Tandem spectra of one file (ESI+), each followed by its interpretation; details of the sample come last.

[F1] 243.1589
m/z: 85.065 | I: 27 [C5H9O+]
m/z: 99.044 | I: 37 [C5H7O2+]
m/z: 101.060 | I: 31 [C5H9O2+]
m/z: 107.086 | I: 56 [C8H11+]
m/z: 125.096 | I: 65
m/z: 143.107 | I: 49 [C8H15O2+]
m/z: 161.096 | I: 28 [C11H13O+]
m/z: 179.107 | I: 48 [C11H15O2+]
m/z: 183.101 | I: 55 [C10H15O3+]
m/z: 207.101 | I: 100
Result: Likely formula C13H22O4 ([M+H]+, ion C13H23O4+). Retention 2.5 min.

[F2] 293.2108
m/z: 99.045 | I: 61 [C5H7O2+]
m/z: 123.081 | I: 67
m/z: 127.112 | I: 71 [C8H15O+]
m/z: 155.107 | I: 54 [C9H15O2+]
m/z: 209.117 | I: 90 [C12H17O3+]
m/z: 211.075 | I: 75
m/z: 237.091 | I: 82
m/z: 248.164 | I: 100
m/z: 253.086 | I: 71
m/z: 277.122 | I: 66
Result: Ion formula C18H29O3+; adduct and structure open. Retention 2.5 min.

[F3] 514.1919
m/z: 137.060 | I: 31 [C8H9O2+]
m/z: 181.049 | I: 100 [C9H9O4+]
m/z: 182.053 | I: 12
m/z: 199.060 | I: 7 [C9H11O5+]
m/z: 325.092 | I: 7 [C15H17O8+]
m/z: 343.102 | I: 5 [C15H19O9+]
Result: Tentatively COc1cc(CO)ccc1OC1OC(COC(=O)c2cc(OC)c(O)c(OC)c2)C(O)C(O)C1O or a related isomer (C23H28O12, [M+NH4]+). Likely class: Tannins. Retention 2.5 min.
Structure candidates for C23H28O12 [M+NH4]+, most likely first: COc1cc(CO)ccc1OC1OC(COC(=O)c2cc(OC)c(O)c(OC)c2)C(O)C(O)C1O (58%); other (42%)

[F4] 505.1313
m/z: 89.060 | I: 2 [C4H9O2+]
m/z: 133.086 | I: 1 [C6H13O3+]
m/z: 133.101 | I: 2 [C10H13+]
m/z: 162.029 | I: 4 [C7H7NaO3+•]
m/z: 181.049 | I: 12 [C9H9O4+]
m/z: 182.053 | I: 1
m/z: 209.157 | I: 1
m/z: 220.034 | I: 1 [C9H9NaO5+•]
m/z: 365.084 | I: 3 [C15H18NaO9+]
m/z: 505.131 | I: 100 [precursor]
Result: Tentatively 4-Hydroxy-2-methoxyphenol 1-O-(6-O-syringoyl)glucoside, COc1cc(O)ccc1OC1OC(COC(=O)c2cc(OC)c(O)c(OC)c2)C(O)C(O)C1O or a related isomer (C22H26O12, [M+Na]+). Likely class: Tannins. Retention 2.5 min.
Structure candidates for C22H26O12 [M+Na]+, most likely first: 4-Hydroxy-2-methoxyphenol 1-O-(6-O-syringoyl)glucoside, COc1cc(O)ccc1OC1OC(COC(=O)c2cc(OC)c(O)c(OC)c2)C(O)C(O)C1O (27%); COc1cc(OC2OC(COC(=O)c3cc(OC)c(O)c(OC)c3)C(O)C(O)C2O)ccc1O (13%); other (60%)

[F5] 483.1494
m/z: 137.060 | I: 5 [C8H9O2+]
m/z: 151.039 | I: 12 [C8H7O3+]
m/z: 153.127 | I: 7 [C10H17O+]
m/z: 181.049 | I: 100 [C9H9O4+]
m/z: 182.053 | I: 11
m/z: 231.065 | I: 10 [C13H11O4+]
Result: Tentatively 4-Hydroxy-2-methoxyphenol 1-O-(6-O-syringoyl)glucoside, COc1cc(O)ccc1OC1OC(COC(=O)c2cc(OC)c(O)c(OC)c2)C(O)C(O)C1O or a related isomer (C22H26O12, [M+H]+). Likely class: Tannins. Retention 2.5 min.
Structure candidates for C22H26O12 [M+H]+, most likely first: COc1cc(OC2OC(COC(=O)c3cc(OC)c(O)c(OC)c3)C(O)C(O)C2O)ccc1O (13%); 4-Hydroxy-2-methoxyphenol 1-O-(6-O-syringoyl)glucoside, COc1cc(O)ccc1OC1OC(COC(=O)c2cc(OC)c(O)c(OC)c2)C(O)C(O)C1O (7%); other (80%)

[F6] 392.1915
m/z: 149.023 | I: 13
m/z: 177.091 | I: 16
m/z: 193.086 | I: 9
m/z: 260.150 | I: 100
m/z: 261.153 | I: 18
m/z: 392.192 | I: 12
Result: Reads as magnesium adduct ion (MgC16H33N2O5Cl+). Retention 2.6 min.

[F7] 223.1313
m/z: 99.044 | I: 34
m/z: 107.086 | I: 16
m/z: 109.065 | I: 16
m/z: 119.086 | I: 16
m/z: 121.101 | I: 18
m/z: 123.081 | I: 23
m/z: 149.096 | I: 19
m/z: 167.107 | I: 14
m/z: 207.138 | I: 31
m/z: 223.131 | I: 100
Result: By mass alone: 119.086 C9H11+, 109.065 C7H9O+, 107.086 C8H11+, 99.044 C5H7O2+. Retention 2.6 min.

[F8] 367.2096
m/z: 89.060 | I: 3 [C4H9O2+]
m/z: 95.050 | I: 2 [C6H7O+]
m/z: 99.044 | I: 5 [C5H7O2+]
m/z: 109.066 | I: 4
m/z: 123.081 | I: 4
m/z: 165.091 | I: 3 [C10H13O2+]
m/z: 309.167 | I: 4 [C15H26NaO5+]
m/z: 349.205 | I: 7
m/z: 351.220 | I: 4
m/z: 367.210 | I: 100 [precursor]
Result: Ion formula probably C18H32NaO6+. Retention 2.6 min.

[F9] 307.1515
m/z: 95.050 | I: 12 [C6H7O+]
m/z: 99.044 | I: 22 [C5H7O2+]
m/z: 107.086 | I: 10 [C8H11+]
m/z: 109.065 | I: 15 [C7H9O+]
m/z: 123.082 | I: 12
m/z: 125.098 | I: 12
m/z: 133.101 | I: 11 [C10H13+]
m/z: 181.049 | I: 36 [C9H9O4+]
m/z: 249.110 | I: 22 [C12H18NaO4+]
m/z: 307.151 | I: 100 [precursor]
Result: Likely formula C15H24O5 ([M+Na]+, ion C15H24NaO5+). Retention 2.6 min.

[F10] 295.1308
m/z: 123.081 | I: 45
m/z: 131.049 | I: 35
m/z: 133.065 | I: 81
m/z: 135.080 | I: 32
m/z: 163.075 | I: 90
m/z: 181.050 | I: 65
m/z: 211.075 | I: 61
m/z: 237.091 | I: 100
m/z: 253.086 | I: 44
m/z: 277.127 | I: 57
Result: Tentative formulas, best first: C11H23N2O5S+ (84% of fragment height). Retention 2.6 min.

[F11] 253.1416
m/z: 81.070 | I: 9 [C6H9+]
m/z: 95.086 | I: 11 [C7H11+]
m/z: 99.044 | I: 8 [C5H7O2+]
m/z: 107.086 | I: 6 [C8H11+]
m/z: 109.065 | I: 15 [C7H9O+]
m/z: 119.086 | I: 7 [C9H11+]
m/z: 161.132 | I: 7 [C12H17+]
m/z: 207.099 | I: 8 [C10H16NaO3+]
m/z: 235.132 | I: 9
m/z: 253.141 | I: 100 [precursor]
Result: Ion formula probably C12H22NaO4+. This spectrum alone may not be enough to confirm it. Retention 2.7 min.

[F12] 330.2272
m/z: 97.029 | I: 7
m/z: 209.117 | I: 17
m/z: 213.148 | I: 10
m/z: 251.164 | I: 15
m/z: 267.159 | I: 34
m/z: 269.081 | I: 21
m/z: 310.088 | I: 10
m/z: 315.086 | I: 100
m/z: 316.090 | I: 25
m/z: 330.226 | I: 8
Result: Ion formula probably C17H32NO5+. This scan alone may not settle the call. Much of the strong signal is not assigned to this ion. Retention 2.7 min.

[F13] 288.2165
m/z: 76.040 | I: 50 [C2H6NO2+]
m/z: 81.070 | I: 47 [C6H9+]
m/z: 95.086 | I: 100 [C7H11+]
m/z: 109.101 | I: 24 [C8H13+]
m/z: 151.148 | I: 36 [C11H19+]
m/z: 161.132 | I: 42 [C12H17+]
m/z: 179.143 | I: 42 [C12H19O+]
m/z: 207.138 | I: 49 [C13H19O2+]
m/z: 225.148 | I: 54 [C13H21O3+]
m/z: 254.175 | I: 24 [C14H24NO3+]
Result: Ion formula probably C15H30NO4+. Retention 2.7 min.

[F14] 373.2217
m/z: 95.086 | I: 18 [C7H11+]
m/z: 109.101 | I: 76 [C8H13+]
m/z: 119.086 | I: 38 [C9H11+]
m/z: 133.101 | I: 19 [C10H13+]
m/z: 135.117 | I: 100 [C10H15+]
m/z: 175.148 | I: 56 [C13H19+]
m/z: 177.091 | I: 31 [C11H13O2+]
m/z: 193.086 | I: 16 [C11H13O3+]
m/z: 193.159 | I: 68 [C13H21O+]
m/z: 211.169 | I: 54 [C13H23O2+]
Result: Likely formula C19H32O7 ([M+H]+, ion C19H33O7+). Likely class: Fatty Acyls. Retention 2.7 min.
Structure candidates for C19H32O7 [M+H]+, most likely first: CC1=CC(=O)CC(C)(C)C1CCC(C)OC1OC(CO)C(O)C(O)C1O (12%); other (88%)

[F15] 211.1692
m/z: 95.086 | I: 31 [C7H11+]
m/z: 107.086 | I: 22 [C8H11+]
m/z: 109.101 | I: 100 [C8H13+]
m/z: 119.086 | I: 27
m/z: 133.101 | I: 24 [C10H13+]
m/z: 135.117 | I: 88 [C10H15+]
m/z: 137.096 | I: 21 [C9H13O+]
m/z: 167.070 | I: 49
m/z: 175.148 | I: 30 [C13H19+]
m/z: 193.159 | I: 26 [C13H21O+]
Result: Likely formula C13H22O2 ([M+H]+, ion C13H23O2+). Retention 2.7 min.

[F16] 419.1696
m/z: 167.070 | I: 48 [C9H11O3+]
m/z: 173.060 | I: 20 [C11H9O2+]
m/z: 205.086 | I: 31 [C12H13O3+]
m/z: 217.086 | I: 26 [C13H13O3+]
m/z: 247.096 | I: 14 [C14H15O4+]
m/z: 315.086 | I: 60 [C17H15O6+]
m/z: 316.090 | I: 15
m/z: 330.109 | I: 100 [C18H18O6+•]
m/z: 331.113 | I: 27
m/z: 383.149 | I: 15 [C22H23O6+]
Result: [M+H]+ of C22H26O8; probably syringaresinol, COc1cc(C2OCC3C(c4cc(OC)c(O)c(OC)c4)OCC23)cc(OC)c1O or a near isomer. Retention 2.8 min.
Structure candidates for C22H26O8 [M+H]+, most likely first: syringaresinol, COc1cc(C2OCC3C(c4cc(OC)c(O)c(OC)c4)OCC23)cc(OC)c1O (45%); other (55%)

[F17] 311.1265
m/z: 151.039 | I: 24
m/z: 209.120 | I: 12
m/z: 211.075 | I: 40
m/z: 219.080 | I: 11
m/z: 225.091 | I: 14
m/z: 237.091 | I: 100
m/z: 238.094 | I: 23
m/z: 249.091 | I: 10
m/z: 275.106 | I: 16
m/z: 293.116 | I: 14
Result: Precursor loses H2O to 293.116, 2 H2O to 275.106. Tentative formulas, best first: C19H19O4+ (77% of fragment height); C11H23N2O6S+ (90% of fragment height); C14H20ClN4O2+ (81% of fragment height). If C19H19O4+: fragments: 275.106 C19H15O2+, 249.091 C17H13O2+, 237.091 C16H13O2+, 225.091 C15H13O2+, 219.080 C16H11O+, 211.075 C14H11O2+, 151.039 C8H7O3+. Retention 2.8 min.

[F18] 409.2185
m/z: 85.066 | I: 2
m/z: 95.050 | I: 2 [C6H7O+]
m/z: 99.044 | I: 4 [C5H7O2+]
m/z: 107.087 | I: 2
m/z: 109.065 | I: 3 [C7H9O+]
m/z: 123.081 | I: 2
m/z: 125.096 | I: 3
m/z: 391.209 | I: 13 [C20H32NaO6+]
m/z: 392.213 | I: 3
m/z: 409.220 | I: 100 [precursor]
Result: Likely formula C20H34O7 ([M+Na]+, ion C20H34NaO7+). Retention 2.8 min.

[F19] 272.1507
m/z: 81.071 | I: 2 [C6H9+]
m/z: 95.086 | I: 2 [C7H11+]
m/z: 109.065 | I: 2 [C7H9O+]
m/z: 130.050 | I: 2
m/z: 173.070 | I: 12 [C8H7N5+•]
m/z: 174.077 | I: 11 [C8H8N5+]
m/z: 191.107 | I: 2 [C10H13N3O+•]
m/z: 219.102 | I: 3
m/z: 237.112 | I: 2
m/z: 272.150 | I: 100 [precursor]
Result: Tentatively 1,N6-4-Oxo-(2E)-nonenal-adenine, CCCCCC(=O)Cc1cnc2c3[nH]cnc3ncn12 (C14H17N5O, [M+H]+). Retention 2.8 min.
Structure candidates for C14H17N5O [M+H]+, most likely first: 1,N6-4-Oxo-(2E)-nonenal-adenine, CCCCCC(=O)Cc1cnc2c3[nH]cnc3ncn12 (68%); other (32%)

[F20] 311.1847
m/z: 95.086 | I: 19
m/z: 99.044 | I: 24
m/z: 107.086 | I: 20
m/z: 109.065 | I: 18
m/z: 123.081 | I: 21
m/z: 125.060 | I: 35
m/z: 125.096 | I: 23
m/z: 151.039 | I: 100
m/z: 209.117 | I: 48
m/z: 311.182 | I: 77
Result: Tentative formulas, best first: C17H27O5+ (88% of fragment height). If C17H27O5+: fragments: 209.117 C12H17O3+, 151.039 C8H7O3+, 125.060 C7H9O2+, 109.065 C7H9O+, 107.086 C8H11+, 99.044 C5H7O2+, 95.086 C7H11+. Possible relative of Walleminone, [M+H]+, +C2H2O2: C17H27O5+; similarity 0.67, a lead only. Retention 2.9 min.

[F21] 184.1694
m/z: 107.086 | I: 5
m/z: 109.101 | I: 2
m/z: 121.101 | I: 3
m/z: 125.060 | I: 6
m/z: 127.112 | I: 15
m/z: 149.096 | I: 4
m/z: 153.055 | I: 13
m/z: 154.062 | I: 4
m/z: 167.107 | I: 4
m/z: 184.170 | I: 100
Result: Ion formula probably C11H22NO+. Retention 2.9 min.

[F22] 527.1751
m/z: 153.055 | I: 7 [C8H9O3+]
m/z: 155.070 | I: 4 [C8H11O3+]
m/z: 181.049 | I: 100 [C9H9O4+]
m/z: 182.053 | I: 12
m/z: 185.081 | I: 14 [C9H13O4+]
m/z: 199.060 | I: 6 [C9H11O5+]
m/z: 325.091 | I: 5 [C15H17O8+]
Result: Tentatively COc1cc(C(=O)OCC2OC(Oc3cc(OC)c(OC)c(OC)c3)C(O)C(O)C2O)cc(OC)c1O or a related isomer (C24H30O13, [M+H]+). Retention 2.9 min.
Structure candidates for C24H30O13 [M+H]+, most likely first: COc1cc(C(=O)OCC2OC(Oc3cc(OC)c(OC)c(OC)c3)C(O)C(O)C2O)cc(OC)c1O (12%); COc1cc(OC)c(OC2OC(COC(=O)c3cc(OC)c(O)c(OC)c3)C(O)C(O)C2O)c(OC)c1 (in silico) (4%); other (84%)

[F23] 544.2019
m/z: 153.055 | I: 5 [C8H9O3+]
m/z: 181.049 | I: 100 [C9H9O4+]
m/z: 182.053 | I: 11
m/z: 185.081 | I: 20 [C9H13O4+]
m/z: 199.060 | I: 8 [C9H11O5+]
m/z: 325.091 | I: 6 [C15H17O8+]
m/z: 343.102 | I: 4 [C15H19O9+]
Result: Tentatively COc1cc(C(=O)OCC2OC(Oc3cc(OC)c(OC)c(OC)c3)C(O)C(O)C2O)cc(OC)c1O or a related isomer (C24H30O13, [M+NH4]+). Likely class: Tannins. Retention 2.9 min.
Structure candidates for C24H30O13 [M+NH4]+, most likely first: COc1cc(C(=O)OCC2OC(Oc3cc(OC)c(OC)c(OC)c3)C(O)C(O)C2O)cc(OC)c1O (38%); other (62%)

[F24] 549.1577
m/z: 95.051 | I: 2
m/z: 95.087 | I: 2
m/z: 109.066 | I: 1
m/z: 149.098 | I: 2
m/z: 181.049 | I: 15 [C9H9O4+]
m/z: 182.056 | I: 2
m/z: 189.130 | I: 2
m/z: 207.141 | I: 2
m/z: 220.034 | I: 4 [C9H9NaO5+•]
m/z: 549.156 | I: 100 [precursor]
Result: Likely formula C24H30O13 ([M+Na]+, ion C24H30NaO13+). This scan alone may not settle the call. Retention 2.9 min.

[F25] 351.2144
m/z: 95.050 | I: 2 [C6H7O+]
m/z: 99.044 | I: 3 [C5H7O2+]
m/z: 107.086 | I: 2 [C8H11+]
m/z: 109.065 | I: 2 [C7H9O+]
m/z: 123.081 | I: 2
m/z: 149.098 | I: 2
m/z: 293.172 | I: 6 [C15H26NaO4+]
m/z: 333.210 | I: 6
m/z: 334.213 | I: 2
m/z: 351.214 | I: 100 [precursor]
Result: Likely formula C18H32O5 ([M+Na]+, ion C18H32NaO5+). Another ion of the same compound would help confirm this. Retention 2.9 min.

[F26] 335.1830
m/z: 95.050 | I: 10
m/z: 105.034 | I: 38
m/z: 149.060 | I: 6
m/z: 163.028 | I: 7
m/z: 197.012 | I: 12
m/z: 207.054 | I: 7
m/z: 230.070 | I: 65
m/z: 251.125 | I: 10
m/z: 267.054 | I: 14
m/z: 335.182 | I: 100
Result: Ion formula probably C17H28NaO5+. This spectrum alone may not be enough to confirm it. Retention 3.0 min.

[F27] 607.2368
m/z: 155.070 | I: 4 [C8H11O3+]
m/z: 181.049 | I: 100 [C9H9O4+]
m/z: 182.053 | I: 12
m/z: 193.086 | I: 5 [C11H13O3+]
m/z: 199.060 | I: 6 [C9H11O5+]
m/z: 265.143 | I: 24 [C15H21O4+]
m/z: 266.147 | I: 5
m/z: 325.092 | I: 6 [C15H17O8+]
m/z: 398.185 | I: 6
Result: Likely formula C30H38O13 ([M+H]+, ion C30H39O13+). Retention 3.0 min.

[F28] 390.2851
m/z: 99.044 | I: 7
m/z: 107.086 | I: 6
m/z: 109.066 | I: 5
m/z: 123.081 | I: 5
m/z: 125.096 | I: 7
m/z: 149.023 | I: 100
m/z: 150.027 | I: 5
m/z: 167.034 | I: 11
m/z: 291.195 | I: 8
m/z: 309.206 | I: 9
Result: By mass alone: 107.086 C8H11+, 99.044 C5H7O2+. Retention 3.0 min.

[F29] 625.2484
m/z: 155.070 | I: 4 [C8H11O3+]
m/z: 181.049 | I: 100 [C9H9O4+]
m/z: 182.053 | I: 10
m/z: 199.060 | I: 6 [C9H11O5+]
m/z: 265.143 | I: 14 [C15H21O4+]
m/z: 343.102 | I: 4 [C15H19O9+]
Result: Tentatively COc1cc(C(=O)OCC2OC(OC3CC4(C)COC(C)(C3)C4(O)C=CC(C)=CC(=O)O)C(O)C(O)C2O)cc(OC)c1O or a related isomer (C30H40O14, [M+H]+). Likely class: Tannins. Retention 3.0 min.
Structure candidates for C30H40O14 [M+H]+, most likely first: COc1cc(C(=O)OCC2OC(OC3CC4(C)COC(C)(C3)C4(O)C=CC(C)=CC(=O)O)C(O)C(O)C2O)cc(OC)c1O (64%); other (36%)

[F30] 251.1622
m/z: 81.070 | I: 12 [C6H9+]
m/z: 93.070 | I: 11 [C7H9+]
m/z: 95.086 | I: 14 [C7H11+]
m/z: 99.044 | I: 11 [C5H7O2+]
m/z: 105.034 | I: 11
m/z: 105.070 | I: 8 [C8H9+]
m/z: 107.086 | I: 11 [C8H11+]
m/z: 109.066 | I: 9
m/z: 109.102 | I: 12 [C8H13+]
m/z: 251.162 | I: 100 [precursor]
Result: Ion formula probably C13H24NaO3+. Retention 3.0 min.

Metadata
Source: Homo sapiens
Mass spectrometer: Q Exactive
Preparation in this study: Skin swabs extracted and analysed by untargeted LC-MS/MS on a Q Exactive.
Sample metadata: material: skin swab
Study: MS Person Group 2
Keywords: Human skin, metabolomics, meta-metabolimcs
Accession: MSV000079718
